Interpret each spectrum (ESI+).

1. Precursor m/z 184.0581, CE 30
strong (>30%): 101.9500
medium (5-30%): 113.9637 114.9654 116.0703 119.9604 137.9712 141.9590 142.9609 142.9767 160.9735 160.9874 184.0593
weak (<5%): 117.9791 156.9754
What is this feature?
Likely inorganic or metal-containing ion. The spectrum may be mixed. RT = 1521 s

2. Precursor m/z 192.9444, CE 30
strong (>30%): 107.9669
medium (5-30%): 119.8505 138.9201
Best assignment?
Likely inorganic or metal-containing ion. A better scan would help confirm this. RT = 1514 s

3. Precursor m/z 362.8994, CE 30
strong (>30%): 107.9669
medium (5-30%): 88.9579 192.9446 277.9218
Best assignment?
Likely salt cluster ion: N4O12Na5+. RT = 1520 s

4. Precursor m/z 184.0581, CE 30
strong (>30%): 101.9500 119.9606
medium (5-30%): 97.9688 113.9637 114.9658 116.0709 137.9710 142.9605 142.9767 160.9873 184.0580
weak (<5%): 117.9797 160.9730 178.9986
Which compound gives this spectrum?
Likely inorganic or metal-containing ion. The spectrum may be mixed. RT = 1513 s

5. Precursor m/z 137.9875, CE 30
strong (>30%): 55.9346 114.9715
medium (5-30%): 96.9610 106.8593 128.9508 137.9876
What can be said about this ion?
Likely inorganic or metal-containing ion. RT = 1513 s

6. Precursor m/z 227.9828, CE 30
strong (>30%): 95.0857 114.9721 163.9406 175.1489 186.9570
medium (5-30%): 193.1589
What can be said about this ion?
Likely inorganic or metal-containing ion. RT = 1516 s

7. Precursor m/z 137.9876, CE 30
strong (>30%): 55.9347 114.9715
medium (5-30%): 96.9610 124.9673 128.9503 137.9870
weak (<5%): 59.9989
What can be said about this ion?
Likely inorganic or metal-containing ion. RT = 1518 s

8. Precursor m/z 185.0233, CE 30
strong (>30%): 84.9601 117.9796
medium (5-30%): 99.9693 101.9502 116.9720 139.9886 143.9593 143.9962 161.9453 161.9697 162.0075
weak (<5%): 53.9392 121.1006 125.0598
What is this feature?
Likely inorganic or metal-containing ion. The spectrum may be mixed. RT = 1518 s

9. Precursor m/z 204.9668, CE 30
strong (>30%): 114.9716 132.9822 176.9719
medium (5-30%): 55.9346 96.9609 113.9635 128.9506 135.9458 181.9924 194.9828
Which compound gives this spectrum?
Likely inorganic or metal-containing ion. RT = 1512 s

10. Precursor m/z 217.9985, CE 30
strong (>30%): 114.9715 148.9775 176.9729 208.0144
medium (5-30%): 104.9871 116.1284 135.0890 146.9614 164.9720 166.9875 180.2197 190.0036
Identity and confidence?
Likely inorganic or metal-containing ion. RT = 1515 s

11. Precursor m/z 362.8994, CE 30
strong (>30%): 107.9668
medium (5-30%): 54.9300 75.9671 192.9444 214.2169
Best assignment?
Likely inorganic or metal-containing ion. RT = 1516 s

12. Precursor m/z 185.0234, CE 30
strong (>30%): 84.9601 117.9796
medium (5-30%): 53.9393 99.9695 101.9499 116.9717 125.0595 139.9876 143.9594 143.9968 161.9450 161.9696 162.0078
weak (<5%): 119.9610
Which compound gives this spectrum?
Likely inorganic or metal-containing ion. The spectrum may be mixed. RT = 1514 s

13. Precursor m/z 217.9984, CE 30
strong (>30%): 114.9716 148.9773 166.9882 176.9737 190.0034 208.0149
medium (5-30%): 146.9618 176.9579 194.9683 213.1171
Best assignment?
Likely inorganic or metal-containing ion. RT = 1519 s

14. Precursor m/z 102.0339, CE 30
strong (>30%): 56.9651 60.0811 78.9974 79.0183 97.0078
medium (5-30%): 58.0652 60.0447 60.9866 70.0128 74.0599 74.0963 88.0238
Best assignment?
Formula: undetermined. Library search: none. The spectrum may be mixed. RT = 1519 s

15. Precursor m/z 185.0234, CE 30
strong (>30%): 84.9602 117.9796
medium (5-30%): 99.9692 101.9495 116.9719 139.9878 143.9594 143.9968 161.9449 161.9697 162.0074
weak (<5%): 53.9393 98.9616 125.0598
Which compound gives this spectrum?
Likely inorganic or metal-containing ion. The spectrum may be mixed. RT = 1510 s

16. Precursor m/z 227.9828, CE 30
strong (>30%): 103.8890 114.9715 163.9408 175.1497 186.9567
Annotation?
Likely inorganic or metal-containing ion. RT = 1522 s

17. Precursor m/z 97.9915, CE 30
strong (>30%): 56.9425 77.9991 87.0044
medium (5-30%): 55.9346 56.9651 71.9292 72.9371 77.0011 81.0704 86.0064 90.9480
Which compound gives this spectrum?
Likely magnesium adduct ion: MgC2H4NS+. The spectrum may be mixed. RT = 1516 s

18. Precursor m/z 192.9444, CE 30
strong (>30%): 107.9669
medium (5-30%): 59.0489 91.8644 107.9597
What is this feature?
Likely inorganic or metal-containing ion. RT = 1518 s

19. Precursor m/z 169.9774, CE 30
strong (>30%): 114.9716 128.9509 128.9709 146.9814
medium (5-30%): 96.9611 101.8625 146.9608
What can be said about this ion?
Likely inorganic or metal-containing ion. RT = 1513 s

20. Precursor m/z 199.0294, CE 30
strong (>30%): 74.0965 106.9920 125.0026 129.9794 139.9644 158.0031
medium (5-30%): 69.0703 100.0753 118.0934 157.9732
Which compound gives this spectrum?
Formula: undetermined. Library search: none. RT = 1519 s

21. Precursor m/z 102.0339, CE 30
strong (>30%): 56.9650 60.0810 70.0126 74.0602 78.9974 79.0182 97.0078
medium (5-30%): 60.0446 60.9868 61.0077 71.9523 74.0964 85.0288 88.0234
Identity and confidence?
Formula: undetermined. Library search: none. The spectrum may be mixed. RT = 1514 s

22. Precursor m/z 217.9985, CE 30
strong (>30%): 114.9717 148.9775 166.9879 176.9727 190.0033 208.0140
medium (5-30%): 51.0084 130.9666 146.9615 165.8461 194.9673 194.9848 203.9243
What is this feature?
Likely inorganic or metal-containing ion. RT = 1511 s

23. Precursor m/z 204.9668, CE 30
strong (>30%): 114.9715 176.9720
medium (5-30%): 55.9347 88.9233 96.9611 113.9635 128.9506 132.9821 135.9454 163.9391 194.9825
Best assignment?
Likely inorganic or metal-containing ion. RT = 1516 s

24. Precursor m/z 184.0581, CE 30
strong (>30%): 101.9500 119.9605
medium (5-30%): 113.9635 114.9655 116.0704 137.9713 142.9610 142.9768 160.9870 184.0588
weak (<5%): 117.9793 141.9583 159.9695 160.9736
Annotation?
Likely inorganic or metal-containing ion. The spectrum may be mixed. RT = 1517 s

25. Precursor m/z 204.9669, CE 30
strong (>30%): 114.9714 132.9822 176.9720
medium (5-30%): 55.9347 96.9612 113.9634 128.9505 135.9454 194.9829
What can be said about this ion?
Likely inorganic or metal-containing ion. RT = 1521 s

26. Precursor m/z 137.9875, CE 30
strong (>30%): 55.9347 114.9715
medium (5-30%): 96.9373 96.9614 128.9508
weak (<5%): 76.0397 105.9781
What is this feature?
Likely inorganic or metal-containing ion. RT = 1522 s

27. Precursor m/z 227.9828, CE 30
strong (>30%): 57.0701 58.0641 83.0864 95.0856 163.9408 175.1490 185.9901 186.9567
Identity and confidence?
Likely inorganic or metal-containing ion. A better scan would help confirm this. The spectrum may be mixed. RT = 1510 s

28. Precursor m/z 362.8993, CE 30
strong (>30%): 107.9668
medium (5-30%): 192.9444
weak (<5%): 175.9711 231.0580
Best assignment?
Likely inorganic or metal-containing ion. RT = 1511 s

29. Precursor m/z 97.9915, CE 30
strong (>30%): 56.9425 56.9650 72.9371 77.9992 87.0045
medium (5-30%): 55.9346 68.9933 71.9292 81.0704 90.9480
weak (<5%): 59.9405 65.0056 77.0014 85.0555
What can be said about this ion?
Likely magnesium adduct ion: MgC2H4NS+. The spectrum may be mixed. RT = 1521 s

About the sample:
Acquired on: Thermo Q Exactive Orbitrap
Preparation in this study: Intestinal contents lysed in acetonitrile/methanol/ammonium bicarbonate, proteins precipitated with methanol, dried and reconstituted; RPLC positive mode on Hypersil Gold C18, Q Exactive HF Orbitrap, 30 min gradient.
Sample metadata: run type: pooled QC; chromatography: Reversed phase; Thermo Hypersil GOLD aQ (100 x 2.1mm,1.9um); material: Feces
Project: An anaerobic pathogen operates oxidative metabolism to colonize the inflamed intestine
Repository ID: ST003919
